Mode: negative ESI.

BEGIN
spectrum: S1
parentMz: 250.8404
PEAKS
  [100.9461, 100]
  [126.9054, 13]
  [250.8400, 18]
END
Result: Reads as inorganic or metal-containing ion. (p = 0.65). Elutes at 29.6 min. CE 37.

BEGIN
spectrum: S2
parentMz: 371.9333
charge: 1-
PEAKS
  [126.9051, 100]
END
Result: Reads as inorganic or metal-containing ion. This scan alone may not settle the call. (p = 0.78). Elutes at 29.6 min. CE 37.

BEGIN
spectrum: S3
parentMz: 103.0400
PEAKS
  [52.8689, 7]
  [59.0136, 100] <C2H3O2->
  [63.0679, 7]
  [71.7588, 9]
  [71.7620, 12]
  [86.7778, 6]
  [95.2797, 8]
END
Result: Composition C4H7O3-; not identified further. This scan alone may not settle the call. (p = 0.98). Elutes at 29.5 min. CE 37.

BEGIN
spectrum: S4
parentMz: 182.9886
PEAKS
  [68.9958, 66] <CF3->
  [69.5380, 3]
  [90.9547, 3]
  [103.7138, 3]
  [112.9858, 100] <C2F3O2->
  [118.6398, 3]
  [151.4408, 3]
  [173.5873, 3]
END
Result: Composition C3HF6O2-; not identified further. (p = 0.92). Elutes at 29.6 min. CE 37.

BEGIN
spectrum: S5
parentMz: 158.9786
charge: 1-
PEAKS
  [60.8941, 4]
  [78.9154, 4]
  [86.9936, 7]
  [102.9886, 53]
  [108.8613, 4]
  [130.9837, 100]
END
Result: Reads as magnesium adduct ion (MgC3H3O6-). (p = 0.86). Elutes at 29.4 min. CE 37.

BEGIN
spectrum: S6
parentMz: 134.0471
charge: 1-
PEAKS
  [58.0119, 2]
  [79.0191, 3]
  [88.0284, 3]
  [92.0253, 3] <C4H2N3->
  [107.0365, 27] <C4H3N4->
  [134.0473, 100] <C5H4N5- (precursor)>
END
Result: Tentatively Adenine, Nc1nc[nH]c2ncnc1-2 (C5H5N5, [M-H]-). (p = 0.67). Elutes at 29.6 min. CE 37.
Possible structures for C5H5N5 [M-H]- (probability): Adenine, Nc1nc[nH]c2ncnc1-2 (67%); 1H-Pyrazolo[3,4-d]pyrimidin-4-amine, Nc1ncnc2[nH]ncc12 (3%); not listed (30%)

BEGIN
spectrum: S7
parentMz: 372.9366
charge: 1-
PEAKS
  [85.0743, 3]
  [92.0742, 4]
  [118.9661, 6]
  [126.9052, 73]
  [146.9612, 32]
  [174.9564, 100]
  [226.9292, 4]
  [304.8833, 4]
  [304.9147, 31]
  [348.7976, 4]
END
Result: Reads as inorganic or metal-containing ion. (p = 0.80) The spectrum may be mixed. Elutes at 29.5 min. CE 37.

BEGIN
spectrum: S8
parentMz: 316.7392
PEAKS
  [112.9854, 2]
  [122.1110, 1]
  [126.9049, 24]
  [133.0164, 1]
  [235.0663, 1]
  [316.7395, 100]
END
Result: Reads as inorganic or metal-containing ion. This scan alone may not settle the call. (p = 0.78). Elutes at 29.5 min. CE 37.

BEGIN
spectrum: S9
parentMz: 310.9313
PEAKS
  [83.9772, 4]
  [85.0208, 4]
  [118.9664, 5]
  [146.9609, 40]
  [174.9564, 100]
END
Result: Reads as inorganic or metal-containing ion. This scan alone may not settle the call. (p = 0.78). Elutes at 29.4 min. CE 37.

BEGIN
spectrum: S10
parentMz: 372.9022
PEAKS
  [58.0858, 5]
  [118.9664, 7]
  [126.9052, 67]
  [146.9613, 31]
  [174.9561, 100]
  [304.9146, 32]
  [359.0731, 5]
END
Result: Reads as inorganic or metal-containing ion. (p = 0.80) The spectrum may be mixed. Elutes at 29.6 min. CE 37.

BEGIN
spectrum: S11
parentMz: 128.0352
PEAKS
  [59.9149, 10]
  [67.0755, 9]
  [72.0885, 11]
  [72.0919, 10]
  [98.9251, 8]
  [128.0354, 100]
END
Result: Tentative composition C5H6NO3-. Elutes at 29.7 min. CE 37.

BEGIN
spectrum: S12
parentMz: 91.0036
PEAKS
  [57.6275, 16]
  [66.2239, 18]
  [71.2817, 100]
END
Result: Tentative composition C2H3O4-. This ion alone may not settle the call. Some main peaks are unassigned, so the spectrum may be mixed. Elutes at 29.5 min. CE 37.

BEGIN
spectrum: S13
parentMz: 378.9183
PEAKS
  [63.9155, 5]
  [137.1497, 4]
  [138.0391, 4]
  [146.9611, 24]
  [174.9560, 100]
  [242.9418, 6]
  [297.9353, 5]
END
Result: Reads as inorganic or metal-containing ion. (p = 0.80). Elutes at 29.5 min. CE 37.

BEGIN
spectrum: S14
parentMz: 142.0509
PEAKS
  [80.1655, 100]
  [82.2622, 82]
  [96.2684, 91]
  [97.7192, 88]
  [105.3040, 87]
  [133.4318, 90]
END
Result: Tentative composition C6H8NO3-. This scan alone may not settle the call. Some main peaks are unassigned, so the spectrum may be mixed. Elutes at 29.6 min. CE 37.

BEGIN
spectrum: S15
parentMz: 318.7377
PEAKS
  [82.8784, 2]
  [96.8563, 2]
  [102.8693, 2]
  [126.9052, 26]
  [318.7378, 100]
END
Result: Reads as inorganic or metal-containing ion. (p = 0.65). Elutes at 29.6 min. CE 37.

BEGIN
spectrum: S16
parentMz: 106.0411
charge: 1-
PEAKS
  [60.1169, 5]
  [65.0145, 19] <C3HN2->
  [66.6989, 6]
  [72.3549, 8]
  [79.0300, 8] <C4H3N2->
  [106.0410, 100] <C5H4N3- (precursor)>
END
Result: Composition C5H4N3-; not identified further. (p = 1.00). Elutes at 29.5 min. CE 37.

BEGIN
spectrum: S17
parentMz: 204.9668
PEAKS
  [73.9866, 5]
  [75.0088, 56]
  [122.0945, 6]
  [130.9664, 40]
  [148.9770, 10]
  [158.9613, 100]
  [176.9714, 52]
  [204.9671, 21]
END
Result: Reads as inorganic or metal-containing ion. (p = 0.80). Elutes at 29.6 min. CE 37.

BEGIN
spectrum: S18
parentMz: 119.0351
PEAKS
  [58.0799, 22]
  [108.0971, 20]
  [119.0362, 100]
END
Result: Composition C4H7O4-; not identified further. This scan alone may not settle the call. The spectrum may be mixed. Elutes at 29.4 min. CE 37.

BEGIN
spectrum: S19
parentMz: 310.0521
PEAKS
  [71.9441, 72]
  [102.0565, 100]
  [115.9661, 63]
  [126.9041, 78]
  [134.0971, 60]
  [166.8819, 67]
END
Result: Reads as inorganic or metal-containing ion. (p = 0.65). Elutes at 29.5 min. CE 37.

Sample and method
Source: Mus musculus
Mass spectrometer: Thermo Q Exactive Plus Orbitrap
Study design: Primary hepatocytes from GLS2 knockout and wild-type mice were compared after a glutamine-free period and 60 min of glutamine resupply. The aim was to find metabolite features altered by GLS2 loss and to test a retention time prediction model for identifying them.
Preparation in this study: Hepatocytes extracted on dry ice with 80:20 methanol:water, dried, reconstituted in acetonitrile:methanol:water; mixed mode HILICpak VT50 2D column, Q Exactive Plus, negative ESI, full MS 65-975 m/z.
Material: primary hepatocytes
Treatment: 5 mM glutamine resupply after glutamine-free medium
Genotype: GLS2 knockout
Time: 60 min after glutamine
Dataset: GLS2KO vs WT mouse hepatocytes
Accession: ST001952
